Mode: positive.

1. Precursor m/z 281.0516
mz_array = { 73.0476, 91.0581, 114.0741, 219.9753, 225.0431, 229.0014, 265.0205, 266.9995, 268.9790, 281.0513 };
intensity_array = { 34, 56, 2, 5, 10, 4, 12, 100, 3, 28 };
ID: Reads as siloxane background ion. (p = 0.95). RT = 1010 s

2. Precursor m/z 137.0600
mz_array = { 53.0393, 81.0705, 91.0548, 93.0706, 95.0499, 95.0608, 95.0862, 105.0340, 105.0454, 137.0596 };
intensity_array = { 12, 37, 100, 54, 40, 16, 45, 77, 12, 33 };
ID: [M+H]+ of C8H8O2; best candidate, uncertain: Methyl benzoate, COC(=O)c1ccccc1. Likely class: Benzene and substituted derivatives. (p = 0.65). RT = 973 s.
Annotated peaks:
  137.0596 = precursor
  105.0340 = C7H5O+ (CH4O lost)
  95.0499 = C6H7O+ (C2H2O lost)
  93.0706 = C7H9+ (CO2 lost)
  91.0548 = C7H7+ (CH2O2 lost)
  81.0705 = C6H9+ (C2O2 lost)
  53.0393 = C4H5+ (C4H4O2 lost)
Possible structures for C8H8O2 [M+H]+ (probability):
  Methyl benzoate, COC(=O)c1ccccc1 (0.65)
  not listed (0.35)

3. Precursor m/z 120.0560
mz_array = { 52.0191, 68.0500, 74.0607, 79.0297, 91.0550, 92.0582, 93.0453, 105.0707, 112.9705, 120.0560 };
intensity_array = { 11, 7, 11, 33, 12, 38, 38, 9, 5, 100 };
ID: The ion is C6H6N3+. (p = 0.95). RT = 1007 s.
Annotated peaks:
  120.0560 = precursor
  93.0453 = C5H5N2+ (HCN lost)
  79.0297 = C4H3N2+ (C2H3N lost)
  52.0191 = C3H2N+ (C3H4N2 lost)

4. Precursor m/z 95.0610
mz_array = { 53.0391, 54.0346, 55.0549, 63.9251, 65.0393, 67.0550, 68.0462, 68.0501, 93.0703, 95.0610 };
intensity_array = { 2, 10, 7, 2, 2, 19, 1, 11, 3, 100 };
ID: Precursor loses HCN to 68.0501. By mass alone: 68.0501 C4H6N+, 65.0393 C5H5+, 53.0391 C4H5+. RT = 1003 s

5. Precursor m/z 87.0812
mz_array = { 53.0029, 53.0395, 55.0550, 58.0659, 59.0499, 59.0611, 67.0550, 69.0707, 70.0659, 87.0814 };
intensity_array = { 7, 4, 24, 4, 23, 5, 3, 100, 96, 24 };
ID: Precursor loses H2O to 69.0707, C2H4 to 59.0499, CH4O to 55.0550. RT = 992 s

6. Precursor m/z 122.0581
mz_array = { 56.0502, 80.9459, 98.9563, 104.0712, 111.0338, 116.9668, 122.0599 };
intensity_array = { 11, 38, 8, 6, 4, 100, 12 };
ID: Reads as inorganic or metal-containing ion. (p = 0.80). RT = 944 s

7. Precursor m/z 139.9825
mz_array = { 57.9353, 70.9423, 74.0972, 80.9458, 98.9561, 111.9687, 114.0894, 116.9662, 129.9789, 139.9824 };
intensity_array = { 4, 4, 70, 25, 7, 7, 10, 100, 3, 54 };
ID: Reads as inorganic or metal-containing ion. (p = 0.80). RT = 956 s

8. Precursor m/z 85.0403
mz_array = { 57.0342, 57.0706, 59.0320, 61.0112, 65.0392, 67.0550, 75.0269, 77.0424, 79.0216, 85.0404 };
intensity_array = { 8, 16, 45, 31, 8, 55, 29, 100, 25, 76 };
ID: No confident match or formula. RT = 1041 s

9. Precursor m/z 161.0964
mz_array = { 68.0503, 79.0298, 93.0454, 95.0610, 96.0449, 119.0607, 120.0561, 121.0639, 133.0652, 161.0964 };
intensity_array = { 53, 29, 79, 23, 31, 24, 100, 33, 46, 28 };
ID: Ion formula probably C11H13O+. RT = 984 s

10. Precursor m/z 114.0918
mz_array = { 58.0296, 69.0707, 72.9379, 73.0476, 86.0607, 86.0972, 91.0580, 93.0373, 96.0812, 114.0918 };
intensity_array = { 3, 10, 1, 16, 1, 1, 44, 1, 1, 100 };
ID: The ion is C6H12NO+. RT = 977 s

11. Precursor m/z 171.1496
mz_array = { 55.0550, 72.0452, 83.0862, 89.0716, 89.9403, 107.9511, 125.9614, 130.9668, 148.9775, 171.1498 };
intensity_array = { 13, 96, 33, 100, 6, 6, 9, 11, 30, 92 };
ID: C9H19N2O+; most likely C9H18N2O as [M+H]+. No structure assigned. (p = 0.89). RT = 945 s.
Annotated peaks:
  171.1498 = precursor
  89.0716 = C3H9N2O+ (C6H10 lost)
  83.0862 = C6H11+ (C3H8N2O lost)
  72.0452 = C3H6NO+ (C6H13N lost)
  55.0550 = C4H7+
Possible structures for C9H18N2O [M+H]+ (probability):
  3-Cyclohexyl-1,1-dimethylurea, CN(C)C(=O)NC1CCCCC1 (0.28)
  not listed (0.72)

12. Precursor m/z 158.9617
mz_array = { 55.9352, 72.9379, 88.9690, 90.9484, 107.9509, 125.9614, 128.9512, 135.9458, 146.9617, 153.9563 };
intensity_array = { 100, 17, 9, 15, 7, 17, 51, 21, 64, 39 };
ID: Reads as inorganic or metal-containing ion. (p = 0.80). RT = 954 s

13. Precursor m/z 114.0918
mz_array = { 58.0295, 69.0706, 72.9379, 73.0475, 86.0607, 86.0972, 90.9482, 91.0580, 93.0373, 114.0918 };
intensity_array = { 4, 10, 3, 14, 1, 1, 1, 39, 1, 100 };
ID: The ion is C6H12NO+. RT = 1013 s

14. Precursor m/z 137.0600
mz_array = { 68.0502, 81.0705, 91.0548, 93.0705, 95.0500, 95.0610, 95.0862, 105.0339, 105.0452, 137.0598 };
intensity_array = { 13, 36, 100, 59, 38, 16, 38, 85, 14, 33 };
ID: [M+H]+ of C8H8O2; best candidate, uncertain: Methyl benzoate, COC(=O)c1ccccc1. Likely class: Benzene and substituted derivatives. (p = 0.65). RT = 1018 s.
Annotated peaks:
  137.0598 = precursor
  105.0339 = C7H5O+ (CH4O lost)
  95.0500 = C6H7O+ (C2H2O lost)
  93.0705 = C7H9+ (CO2 lost)
  91.0548 = C7H7+ (CH2O2 lost)
  81.0705 = C6H9+ (C2O2 lost)
Possible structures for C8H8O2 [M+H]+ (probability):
  Methyl benzoate, COC(=O)c1ccccc1 (0.65)
  not listed (0.35)

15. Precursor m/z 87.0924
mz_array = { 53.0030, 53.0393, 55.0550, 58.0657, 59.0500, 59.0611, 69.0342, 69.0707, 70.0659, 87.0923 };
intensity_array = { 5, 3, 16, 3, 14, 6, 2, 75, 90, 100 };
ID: C4H11N2+; most likely C4H10N2 as [M+H]+. No structure assigned. RT = 996 s

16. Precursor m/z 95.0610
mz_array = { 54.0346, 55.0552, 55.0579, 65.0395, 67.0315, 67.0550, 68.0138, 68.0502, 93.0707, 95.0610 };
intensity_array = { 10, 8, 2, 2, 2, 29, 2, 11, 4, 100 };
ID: Precursor loses HCN to 68.0502. RT = 975 s

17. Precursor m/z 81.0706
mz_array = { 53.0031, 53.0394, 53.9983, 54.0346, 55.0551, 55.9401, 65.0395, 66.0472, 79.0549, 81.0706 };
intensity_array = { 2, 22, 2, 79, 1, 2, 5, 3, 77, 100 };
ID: Precursor loses C2H4 to 53.0394. By mass alone: 79.0549 C6H7+. RT = 1043 s

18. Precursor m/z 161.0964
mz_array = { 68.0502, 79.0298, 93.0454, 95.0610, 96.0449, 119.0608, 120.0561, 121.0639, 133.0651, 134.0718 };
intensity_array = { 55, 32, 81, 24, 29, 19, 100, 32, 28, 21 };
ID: Ion formula probably C11H13O+. RT = 1023 s

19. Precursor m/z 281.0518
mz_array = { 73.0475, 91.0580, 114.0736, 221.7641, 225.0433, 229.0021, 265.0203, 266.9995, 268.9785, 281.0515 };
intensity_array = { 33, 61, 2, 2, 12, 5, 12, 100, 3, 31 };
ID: Reads as siloxane background ion. (p = 0.95). RT = 967 s

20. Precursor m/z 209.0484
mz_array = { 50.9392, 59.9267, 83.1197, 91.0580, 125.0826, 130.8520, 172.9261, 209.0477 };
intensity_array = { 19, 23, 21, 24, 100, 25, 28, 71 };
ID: Reads as siloxane background ion. This scan alone may not settle the call. (p = 0.93). RT = 1043 s

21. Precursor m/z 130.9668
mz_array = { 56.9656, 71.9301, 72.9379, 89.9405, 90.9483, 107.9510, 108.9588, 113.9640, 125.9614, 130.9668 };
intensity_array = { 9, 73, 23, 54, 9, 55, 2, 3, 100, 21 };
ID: Reads as inorganic or metal-containing ion. (p = 0.80). RT = 953 s

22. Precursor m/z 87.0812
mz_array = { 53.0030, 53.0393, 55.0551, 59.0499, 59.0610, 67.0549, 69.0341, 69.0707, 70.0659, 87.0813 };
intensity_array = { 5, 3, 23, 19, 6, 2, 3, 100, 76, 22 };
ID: Precursor loses H2O to 69.0707, C2H4 to 59.0499, CH4O to 55.0551. By mass alone: 59.0610 C2H7N2+. RT = 963 s

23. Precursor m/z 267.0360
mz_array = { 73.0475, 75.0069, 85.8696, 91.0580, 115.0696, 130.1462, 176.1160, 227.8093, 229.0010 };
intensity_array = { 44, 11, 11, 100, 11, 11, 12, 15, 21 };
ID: Reads as metal adduct ion. This scan alone may not settle the call. (p = 0.86). RT = 1004 s

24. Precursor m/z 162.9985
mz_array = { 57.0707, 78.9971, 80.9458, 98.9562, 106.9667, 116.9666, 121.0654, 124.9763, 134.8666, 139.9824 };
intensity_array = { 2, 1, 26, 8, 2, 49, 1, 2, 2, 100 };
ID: Reads as inorganic or metal-containing ion. (p = 0.80). RT = 951 s

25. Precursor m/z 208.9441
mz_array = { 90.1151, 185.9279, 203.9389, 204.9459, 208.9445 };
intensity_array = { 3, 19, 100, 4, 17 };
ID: Reads as inorganic or metal-containing ion. (p = 0.80). RT = 954 s

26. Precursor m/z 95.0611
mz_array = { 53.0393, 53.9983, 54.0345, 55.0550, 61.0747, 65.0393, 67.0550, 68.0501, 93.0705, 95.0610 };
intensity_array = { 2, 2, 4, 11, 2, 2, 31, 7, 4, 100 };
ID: Precursor loses HCN to 68.0501. By mass alone: 68.0501 C4H6N+. RT = 1038 s

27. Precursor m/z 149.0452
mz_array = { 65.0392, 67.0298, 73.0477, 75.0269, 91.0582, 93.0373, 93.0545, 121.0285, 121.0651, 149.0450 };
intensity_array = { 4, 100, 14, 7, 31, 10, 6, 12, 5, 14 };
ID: By mass alone: 93.0545 C3H9O3+. RT = 1031 s

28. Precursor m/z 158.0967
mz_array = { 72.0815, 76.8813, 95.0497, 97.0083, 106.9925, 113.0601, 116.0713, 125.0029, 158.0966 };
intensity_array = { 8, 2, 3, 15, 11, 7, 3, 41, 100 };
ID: Unassigned. RT = 1022 s

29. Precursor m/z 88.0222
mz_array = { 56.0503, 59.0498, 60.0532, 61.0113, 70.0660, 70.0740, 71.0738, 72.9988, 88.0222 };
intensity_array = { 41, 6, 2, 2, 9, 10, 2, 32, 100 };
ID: C3H6NS+; most likely C3H5NS as [M+H]+. No structure assigned. (p = 0.78). RT = 1034 s.
Annotated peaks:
  88.0222 = precursor
  61.0113 = C2H5S+ (HCN lost)
  56.0503 = C3H6N+ (S lost)
Possible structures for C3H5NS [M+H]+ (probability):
  Ethyl isothiocyanate, CCN=C=S (0.16)
  not listed (0.84)

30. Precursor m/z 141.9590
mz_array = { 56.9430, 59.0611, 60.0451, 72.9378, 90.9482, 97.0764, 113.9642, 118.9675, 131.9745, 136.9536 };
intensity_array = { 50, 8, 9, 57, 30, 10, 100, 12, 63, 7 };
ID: Reads as inorganic or metal-containing ion. (p = 0.80). RT = 1000 s

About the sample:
Instrument: Q Exactive HF
Study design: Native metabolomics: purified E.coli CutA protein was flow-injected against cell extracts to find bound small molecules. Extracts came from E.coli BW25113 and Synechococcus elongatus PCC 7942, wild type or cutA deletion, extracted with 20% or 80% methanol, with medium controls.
Medium: BG11
Treatment: CutA protein flow injection
Extract: 20% methanol
Run type: medium control
Data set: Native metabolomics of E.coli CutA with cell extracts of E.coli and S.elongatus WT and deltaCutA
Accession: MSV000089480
